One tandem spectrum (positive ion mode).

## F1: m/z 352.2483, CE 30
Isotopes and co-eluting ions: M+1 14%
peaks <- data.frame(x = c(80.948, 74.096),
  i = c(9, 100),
  annotation = c(NA, "C4H12N+"))
Result: Ion formula probably C20H34NO4+. Estimated probability 0.56. Observed at 9.7 min.

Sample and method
Source: Homo sapiens
MS platform: Thermo Q Exactive HF hybrid Orbitrap
Study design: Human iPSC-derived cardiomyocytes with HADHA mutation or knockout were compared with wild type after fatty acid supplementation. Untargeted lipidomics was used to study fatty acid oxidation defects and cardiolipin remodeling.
Method: reversed phase C18, positive mode
Material: iPSC-derived cardiomyocytes
Mass range: lowmz
Treatment: fatty acid supplementation
Time: 6 days
Genotype: HADHA mutant
Data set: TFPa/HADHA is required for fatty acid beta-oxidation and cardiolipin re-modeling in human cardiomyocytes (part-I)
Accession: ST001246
